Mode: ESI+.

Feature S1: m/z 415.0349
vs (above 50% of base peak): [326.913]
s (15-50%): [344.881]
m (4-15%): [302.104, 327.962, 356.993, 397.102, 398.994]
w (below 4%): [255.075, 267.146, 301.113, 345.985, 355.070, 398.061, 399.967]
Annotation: Reads as inorganic or metal-containing ion. This scan alone may not settle the call. RT 18.4 min.

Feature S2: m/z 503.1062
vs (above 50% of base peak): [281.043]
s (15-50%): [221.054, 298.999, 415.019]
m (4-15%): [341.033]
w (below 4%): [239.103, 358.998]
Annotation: Reads as siloxane background ion. This scan alone may not settle the call. RT 18.5 min.

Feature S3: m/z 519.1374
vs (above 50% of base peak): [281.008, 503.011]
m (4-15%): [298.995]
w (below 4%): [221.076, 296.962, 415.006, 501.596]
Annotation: Reads as siloxane background ion. This scan alone may not settle the call. RT 18.5 min.

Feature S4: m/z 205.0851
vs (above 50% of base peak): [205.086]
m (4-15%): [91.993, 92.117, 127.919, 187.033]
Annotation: Tentative composition C12H13O3+. This scan alone may not settle the call. RT 18.6 min.

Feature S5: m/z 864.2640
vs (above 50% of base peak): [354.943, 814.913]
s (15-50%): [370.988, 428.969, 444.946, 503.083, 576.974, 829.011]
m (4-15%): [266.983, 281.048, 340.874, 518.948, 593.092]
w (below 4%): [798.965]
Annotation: Reads as siloxane background ion. This scan alone may not settle the call. RT 18.7 min.

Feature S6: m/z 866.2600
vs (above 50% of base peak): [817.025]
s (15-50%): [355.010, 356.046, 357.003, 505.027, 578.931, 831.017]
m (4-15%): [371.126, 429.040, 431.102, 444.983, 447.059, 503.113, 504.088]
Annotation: Reads as siloxane background ion. This scan alone may not settle the call. RT 18.8 min.

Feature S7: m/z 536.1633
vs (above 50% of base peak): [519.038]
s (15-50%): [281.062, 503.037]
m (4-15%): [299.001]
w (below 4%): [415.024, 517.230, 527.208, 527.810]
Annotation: Reads as siloxane background ion. This scan alone may not settle the call. RT 18.8 min.

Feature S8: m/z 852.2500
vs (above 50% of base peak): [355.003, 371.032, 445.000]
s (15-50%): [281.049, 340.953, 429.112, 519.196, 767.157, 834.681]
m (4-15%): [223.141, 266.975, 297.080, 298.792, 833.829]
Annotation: Reads as siloxane background ion. This scan alone may not settle the call. RT 18.9 min.

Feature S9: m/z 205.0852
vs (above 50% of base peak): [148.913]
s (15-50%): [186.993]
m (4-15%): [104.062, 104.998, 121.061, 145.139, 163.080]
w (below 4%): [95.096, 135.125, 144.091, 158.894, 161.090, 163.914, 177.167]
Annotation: The ion is C12H13O3+. This scan alone may not settle the call. Some main peaks are unassigned, so the spectrum may be mixed. RT 19.0 min.

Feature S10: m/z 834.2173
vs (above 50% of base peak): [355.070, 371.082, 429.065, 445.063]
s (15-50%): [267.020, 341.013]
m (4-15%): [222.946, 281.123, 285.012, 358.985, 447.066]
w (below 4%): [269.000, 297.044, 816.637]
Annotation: Reads as siloxane background ion. This scan alone may not settle the call. RT 19.4 min.

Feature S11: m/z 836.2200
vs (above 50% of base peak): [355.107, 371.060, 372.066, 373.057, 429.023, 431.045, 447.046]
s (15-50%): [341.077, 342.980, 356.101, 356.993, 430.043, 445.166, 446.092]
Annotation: Reads as siloxane background ion. This scan alone may not settle the call. RT 19.4 min.

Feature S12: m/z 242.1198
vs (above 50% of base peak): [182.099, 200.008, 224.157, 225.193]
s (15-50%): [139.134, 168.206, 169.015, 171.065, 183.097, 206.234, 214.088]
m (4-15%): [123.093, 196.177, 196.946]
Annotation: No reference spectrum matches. No confident formula. Mass differences fit C2H4 to 214.088, C2H4O2 to 182.099. RT 19.6 min.

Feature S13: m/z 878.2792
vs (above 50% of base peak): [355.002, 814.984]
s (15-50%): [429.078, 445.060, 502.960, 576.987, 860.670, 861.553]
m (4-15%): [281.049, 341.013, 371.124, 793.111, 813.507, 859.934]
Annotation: Reads as siloxane background ion. This scan alone may not settle the call. RT 19.7 min.

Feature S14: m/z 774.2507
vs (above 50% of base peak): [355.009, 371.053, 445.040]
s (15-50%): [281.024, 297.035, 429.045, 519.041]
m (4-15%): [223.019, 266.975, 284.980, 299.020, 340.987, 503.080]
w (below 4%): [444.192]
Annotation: Reads as siloxane background ion. This scan alone may not settle the call. RT 19.7 min.

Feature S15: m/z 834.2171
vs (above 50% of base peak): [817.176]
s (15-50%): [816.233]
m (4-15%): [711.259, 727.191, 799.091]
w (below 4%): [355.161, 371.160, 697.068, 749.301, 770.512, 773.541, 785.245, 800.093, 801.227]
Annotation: Reads as siloxane background ion. This scan alone may not settle the call. RT 19.8 min.

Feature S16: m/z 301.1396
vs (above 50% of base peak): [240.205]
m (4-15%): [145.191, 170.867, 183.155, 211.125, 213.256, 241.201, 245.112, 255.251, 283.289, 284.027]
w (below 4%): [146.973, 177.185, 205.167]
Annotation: The ion is C16H22NaO4+. This ion alone may not settle the call. RT 19.9 min.

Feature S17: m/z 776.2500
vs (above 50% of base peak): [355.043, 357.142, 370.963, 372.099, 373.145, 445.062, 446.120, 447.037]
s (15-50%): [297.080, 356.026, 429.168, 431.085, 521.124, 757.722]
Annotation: Reads as siloxane background ion. This scan alone may not settle the call. RT 19.9 min.

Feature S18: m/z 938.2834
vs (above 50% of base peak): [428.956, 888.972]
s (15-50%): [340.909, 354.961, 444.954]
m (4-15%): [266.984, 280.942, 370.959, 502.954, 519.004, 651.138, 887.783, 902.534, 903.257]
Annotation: Reads as siloxane background ion. This scan alone may not settle the call. RT 20.2 min.

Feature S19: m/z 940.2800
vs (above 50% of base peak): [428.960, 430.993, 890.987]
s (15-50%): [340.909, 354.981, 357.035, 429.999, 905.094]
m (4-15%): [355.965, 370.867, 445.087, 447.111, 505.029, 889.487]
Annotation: Reads as siloxane background ion. This scan alone may not settle the call. RT 20.2 min.

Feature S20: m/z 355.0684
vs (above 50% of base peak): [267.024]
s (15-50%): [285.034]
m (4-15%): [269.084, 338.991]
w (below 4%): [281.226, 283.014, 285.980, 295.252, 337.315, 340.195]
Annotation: Reads as siloxane background ion. This scan alone may not settle the call. RT 20.4 min.

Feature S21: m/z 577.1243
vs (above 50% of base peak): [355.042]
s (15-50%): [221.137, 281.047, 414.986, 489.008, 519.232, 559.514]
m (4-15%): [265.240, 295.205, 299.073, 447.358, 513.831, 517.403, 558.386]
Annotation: Reads as siloxane background ion. This scan alone may not settle the call. RT 20.4 min.

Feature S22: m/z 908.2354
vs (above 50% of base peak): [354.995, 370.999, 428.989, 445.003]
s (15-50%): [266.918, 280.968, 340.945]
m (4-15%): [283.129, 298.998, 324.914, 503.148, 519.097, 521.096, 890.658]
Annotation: Reads as siloxane background ion. This scan alone may not settle the call. RT 20.8 min.

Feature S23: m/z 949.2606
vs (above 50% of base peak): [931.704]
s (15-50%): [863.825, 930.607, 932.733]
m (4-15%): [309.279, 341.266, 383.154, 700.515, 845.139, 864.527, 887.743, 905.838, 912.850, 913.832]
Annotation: Tentative composition C43H49O24+. Some main peaks are unassigned, so the spectrum may be mixed. RT 20.8 min.

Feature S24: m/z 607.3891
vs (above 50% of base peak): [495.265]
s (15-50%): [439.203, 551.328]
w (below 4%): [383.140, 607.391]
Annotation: Likely formula C38H55O4P ([M+H]+, ion C38H56O4P+). Likely class: Organic phosphoric acids and derivatives. RT 21.0 min.
Possible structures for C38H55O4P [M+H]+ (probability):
16% CC(C)(C)c1ccc(OP(=O)(Oc2ccc(C(C)(C)C)cc2C(C)(C)C)Oc2ccc(C(C)(C)C)cc2C(C)(C)C)cc1 (in silico)
4% (2-tert-butylphenyl) bis(2,4-ditert-butylphenyl) phosphate, CC(C)(C)c1ccc(OP(=O)(Oc2ccccc2C(C)(C)C)Oc2ccc(C(C)(C)C)cc2C(C)(C)C)c(C(C)(C)C)c1
80% not listed
Fragment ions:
m/z 607.391 precursor
m/z 551.328 C34H48O4P+ (loss of C4H8)
m/z 495.265 C30H40O4P+
m/z 439.203 C26H32O4P+

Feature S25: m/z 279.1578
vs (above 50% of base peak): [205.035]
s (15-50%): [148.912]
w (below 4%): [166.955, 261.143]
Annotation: The ion is C16H23O4+. This scan alone may not settle the call. Some main peaks are unassigned, so the spectrum may be mixed. RT 21.1 min.

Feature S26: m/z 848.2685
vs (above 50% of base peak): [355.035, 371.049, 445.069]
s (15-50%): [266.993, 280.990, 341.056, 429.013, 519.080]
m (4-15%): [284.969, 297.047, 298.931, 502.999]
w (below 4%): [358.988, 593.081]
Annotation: Reads as siloxane background ion. This scan alone may not settle the call. RT 21.2 min.

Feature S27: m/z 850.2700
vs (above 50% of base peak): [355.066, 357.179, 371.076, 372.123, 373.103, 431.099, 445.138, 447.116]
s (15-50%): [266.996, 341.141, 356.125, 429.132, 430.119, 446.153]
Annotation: Reads as siloxane background ion. This scan alone may not settle the call. RT 21.2 min.

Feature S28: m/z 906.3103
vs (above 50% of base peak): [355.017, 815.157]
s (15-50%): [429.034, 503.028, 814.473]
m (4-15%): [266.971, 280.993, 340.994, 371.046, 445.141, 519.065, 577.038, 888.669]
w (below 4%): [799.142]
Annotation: Reads as siloxane background ion. This scan alone may not settle the call. RT 21.3 min.

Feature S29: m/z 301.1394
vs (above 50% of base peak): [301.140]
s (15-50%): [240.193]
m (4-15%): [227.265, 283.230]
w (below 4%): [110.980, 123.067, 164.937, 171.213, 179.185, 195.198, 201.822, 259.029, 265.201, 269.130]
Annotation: Tentative composition C16H22NaO4+. This scan alone may not settle the call. RT 21.4 min.

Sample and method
MS platform: LTQ Velos ETD
Sample: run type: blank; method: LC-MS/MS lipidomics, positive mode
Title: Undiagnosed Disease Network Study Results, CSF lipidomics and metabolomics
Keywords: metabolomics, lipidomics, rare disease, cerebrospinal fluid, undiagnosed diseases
